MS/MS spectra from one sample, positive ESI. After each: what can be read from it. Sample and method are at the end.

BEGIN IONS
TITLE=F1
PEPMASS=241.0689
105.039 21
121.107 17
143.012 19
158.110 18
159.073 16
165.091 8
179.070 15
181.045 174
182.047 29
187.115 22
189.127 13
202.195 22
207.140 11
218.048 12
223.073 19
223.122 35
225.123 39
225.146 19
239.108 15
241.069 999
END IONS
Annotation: Tentative composition C9H14NaO6+. This scan alone may not settle the call. RT = 2.9 min

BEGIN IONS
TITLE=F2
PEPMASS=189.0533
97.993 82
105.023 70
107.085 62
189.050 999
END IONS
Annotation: The ion is C9H10NaO3+. Another ion of the same compound would help confirm this. RT = 3.0 min

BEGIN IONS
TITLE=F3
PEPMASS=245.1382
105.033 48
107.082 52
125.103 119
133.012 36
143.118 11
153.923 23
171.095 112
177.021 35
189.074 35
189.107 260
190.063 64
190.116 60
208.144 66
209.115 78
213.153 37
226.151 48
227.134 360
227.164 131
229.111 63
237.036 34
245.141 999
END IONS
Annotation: The ion is C12H21O5+. This scan alone may not settle the call. RT = 3.0 min

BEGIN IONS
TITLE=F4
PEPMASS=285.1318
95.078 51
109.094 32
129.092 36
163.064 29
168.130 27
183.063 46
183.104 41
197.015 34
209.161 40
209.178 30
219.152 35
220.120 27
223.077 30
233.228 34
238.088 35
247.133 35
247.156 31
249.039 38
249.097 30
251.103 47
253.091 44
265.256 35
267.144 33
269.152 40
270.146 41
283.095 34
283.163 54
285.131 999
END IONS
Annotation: The ion is C12H22NaO6+. Another ion of the same compound would help confirm this. RT = 3.0 min

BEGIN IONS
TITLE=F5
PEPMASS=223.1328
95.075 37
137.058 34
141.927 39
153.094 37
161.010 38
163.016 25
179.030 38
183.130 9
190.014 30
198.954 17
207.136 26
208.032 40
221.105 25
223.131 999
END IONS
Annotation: Tentative composition C13H19O3+. This scan alone may not settle the call. RT = 3.0 min

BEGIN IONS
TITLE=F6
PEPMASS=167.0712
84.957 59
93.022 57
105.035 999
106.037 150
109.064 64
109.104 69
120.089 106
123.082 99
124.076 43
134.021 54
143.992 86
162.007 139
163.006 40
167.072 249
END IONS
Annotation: [M+H]+ of C9H10O3; best candidate, uncertain: 2-Hydroxyethyl benzoate, O=C(OCCO)c1ccccc1. This scan alone may not settle the call. RT = 3.0 min.
Peak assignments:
- 105.035: C7H5O+
- 109.064: C7H9O+
- 123.082: C8H11O+
- 167.072: C9H11O3+ precursor
Possible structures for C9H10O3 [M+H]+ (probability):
- 2-Hydroxyethyl benzoate, O=C(OCCO)c1ccccc1: 57%
- 2-phenyl-1,3-dioxolan-2-ol, OC1(c2ccccc2)OCCO1: 3%
- other: 40%

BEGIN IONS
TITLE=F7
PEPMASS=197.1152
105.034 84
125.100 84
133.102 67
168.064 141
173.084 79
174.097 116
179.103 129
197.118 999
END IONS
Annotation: Tentative composition C11H17O3+. This scan alone may not settle the call. RT = 3.0 min

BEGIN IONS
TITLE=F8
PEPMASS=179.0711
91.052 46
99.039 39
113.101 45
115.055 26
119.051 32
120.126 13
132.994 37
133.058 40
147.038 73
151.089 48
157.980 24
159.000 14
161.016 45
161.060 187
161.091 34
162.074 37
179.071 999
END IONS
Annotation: Ion C10H11O3+, likely [M+H]+ of C10H10O3; structure open. RT = 3.0 min

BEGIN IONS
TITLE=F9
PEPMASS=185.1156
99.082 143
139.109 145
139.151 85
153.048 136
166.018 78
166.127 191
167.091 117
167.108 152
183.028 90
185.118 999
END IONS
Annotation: The ion is C10H17O3+. This scan alone may not settle the call. RT = 3.0 min

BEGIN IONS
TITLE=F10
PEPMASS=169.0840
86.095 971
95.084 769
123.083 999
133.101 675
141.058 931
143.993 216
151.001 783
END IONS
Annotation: Losses from the precursor: C2H2O3 to 95.084. RT = 3.0 min

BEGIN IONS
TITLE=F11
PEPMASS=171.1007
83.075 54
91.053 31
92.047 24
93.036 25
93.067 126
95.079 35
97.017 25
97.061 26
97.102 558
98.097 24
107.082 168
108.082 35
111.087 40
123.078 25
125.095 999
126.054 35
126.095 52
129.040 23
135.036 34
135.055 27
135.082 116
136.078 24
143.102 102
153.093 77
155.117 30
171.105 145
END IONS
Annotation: The ion is C9H15O3+. This scan alone may not settle the call. RT = 3.1 min.
Peak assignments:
- 97.102: C7H13+
- 125.095: C8H13O+
- 135.082: C9H11O+
- 153.093: C9H13O2+
Possible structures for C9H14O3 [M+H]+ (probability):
- 3-butyl-3-methyloxolane-2,5-dione, CCCCC1(C)CC(=O)OC1=O: 5%
- 3,3,4,4-tetramethyloxane-2,6-dione, CC1(C)CC(=O)OC(=O)C1(C)C: 4%
- 3-methyl-3-propyloxane-2,6-dione, CCCC1(C)CCC(=O)OC1=O: 3%
- other: 88%

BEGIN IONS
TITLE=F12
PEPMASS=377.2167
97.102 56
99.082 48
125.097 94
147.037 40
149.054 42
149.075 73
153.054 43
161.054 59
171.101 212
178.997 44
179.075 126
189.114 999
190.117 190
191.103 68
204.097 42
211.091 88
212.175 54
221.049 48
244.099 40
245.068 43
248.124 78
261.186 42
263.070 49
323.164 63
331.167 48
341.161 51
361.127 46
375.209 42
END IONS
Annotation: Tentative composition C18H33O8+. RT = 3.1 min.
Peak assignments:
- 97.102: C7H13+
- 99.082: C6H11O+
- 125.097: C8H13O+
- 153.054: C8H9O3+
- 171.101: C9H15O3+
- 189.114: C9H17O4+
- 261.186: C17H25O2+

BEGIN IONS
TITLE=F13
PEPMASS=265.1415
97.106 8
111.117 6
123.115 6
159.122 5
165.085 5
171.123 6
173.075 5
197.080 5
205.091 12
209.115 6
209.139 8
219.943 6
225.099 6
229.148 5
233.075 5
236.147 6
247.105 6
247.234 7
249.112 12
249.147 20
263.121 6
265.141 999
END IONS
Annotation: Losses from the precursor: C5H8 to 197.080. Low-mass fragments fit 111.117 C8H15+. RT = 3.1 min

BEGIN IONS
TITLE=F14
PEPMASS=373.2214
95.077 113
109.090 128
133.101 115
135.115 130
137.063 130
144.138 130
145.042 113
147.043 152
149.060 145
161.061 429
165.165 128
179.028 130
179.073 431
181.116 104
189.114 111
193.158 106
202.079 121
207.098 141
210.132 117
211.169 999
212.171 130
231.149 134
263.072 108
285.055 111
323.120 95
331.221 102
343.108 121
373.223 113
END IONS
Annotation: The ion is C19H33O7+. This scan alone may not settle the call. RT = 3.1 min

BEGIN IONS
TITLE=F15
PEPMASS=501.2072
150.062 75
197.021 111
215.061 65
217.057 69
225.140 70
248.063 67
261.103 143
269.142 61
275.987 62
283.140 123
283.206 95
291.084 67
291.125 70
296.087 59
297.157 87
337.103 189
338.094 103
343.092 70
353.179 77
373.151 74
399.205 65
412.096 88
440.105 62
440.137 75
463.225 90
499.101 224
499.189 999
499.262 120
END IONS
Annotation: The ion is C25H34NaO9+. Another ion of the same compound would help confirm this. RT = 3.2 min

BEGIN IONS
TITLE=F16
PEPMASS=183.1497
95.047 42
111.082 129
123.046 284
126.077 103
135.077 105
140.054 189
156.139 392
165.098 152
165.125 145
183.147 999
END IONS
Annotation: Losses from the precursor: HCN to 156.139. Low-mass fragments fit 111.082 C7H11O+. RT = 3.2 min

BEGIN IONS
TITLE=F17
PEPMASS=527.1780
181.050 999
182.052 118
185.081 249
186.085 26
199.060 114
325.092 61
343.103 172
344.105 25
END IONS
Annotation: [M+H]+ of C24H30O13; a weak lead is COc1cc(C(=O)OCC2OC(Oc3cc(OC)c(OC)c(OC)c3)C(O)C(O)C2O)cc(OC)c1O or something close to it. Likely class: Tannins. RT = 3.3 min.
Peak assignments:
- 181.050: C9H9O4+
- 185.081: C9H13O4+
- 199.060: C9H11O5+
- 325.092: C15H17O8+
- 343.103: C15H19O9+
Possible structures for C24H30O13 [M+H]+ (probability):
- COc1cc(C(=O)OCC2OC(Oc3cc(OC)c(OC)c(OC)c3)C(O)C(O)C2O)cc(OC)c1O: 12%
- COc1cc(OC)c(OC2OC(COC(=O)c3cc(OC)c(O)c(OC)c3)C(O)C(O)C2O)c(OC)c1 (in silico): 4%
- other: 84%

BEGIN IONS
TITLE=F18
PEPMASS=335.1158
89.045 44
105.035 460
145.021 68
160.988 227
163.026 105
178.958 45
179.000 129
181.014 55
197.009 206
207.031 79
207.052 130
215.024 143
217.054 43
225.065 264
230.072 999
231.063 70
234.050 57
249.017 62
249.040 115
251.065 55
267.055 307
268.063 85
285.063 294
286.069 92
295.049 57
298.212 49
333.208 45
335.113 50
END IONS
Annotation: Likely metal adduct ion. RT = 3.3 min

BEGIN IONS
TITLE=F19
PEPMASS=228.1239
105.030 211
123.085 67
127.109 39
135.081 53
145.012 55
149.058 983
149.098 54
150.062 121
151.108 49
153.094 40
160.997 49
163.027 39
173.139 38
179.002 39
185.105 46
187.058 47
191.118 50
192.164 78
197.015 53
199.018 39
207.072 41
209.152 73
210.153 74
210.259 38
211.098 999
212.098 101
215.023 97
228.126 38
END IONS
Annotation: [M+NH4]+ of C11H14O4, probably 2-(2-Hydroxyethoxy)ethyl benzoate, O=C(OCCOCCO)c1ccccc1. Likely class: Benzene and substituted derivatives. This scan alone may not settle the call. RT = 3.3 min.
Peak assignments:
- 135.081: C9H11O+
- 149.058: C9H9O2+
- 211.098: C11H15O4+
Possible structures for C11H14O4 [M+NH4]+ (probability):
- 2-(2-Hydroxyethoxy)ethyl benzoate, O=C(OCCOCCO)c1ccccc1: 71%
- other: 29%

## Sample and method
Source given for the study: environmental samples
Acquired on: maXis
Sample metadata: method: reverse phase C18, positive ESI, maXis II; treatment: cadaver decomposition; material: soil swab near human cadaver; setting: semi-arid steppe facility
Study: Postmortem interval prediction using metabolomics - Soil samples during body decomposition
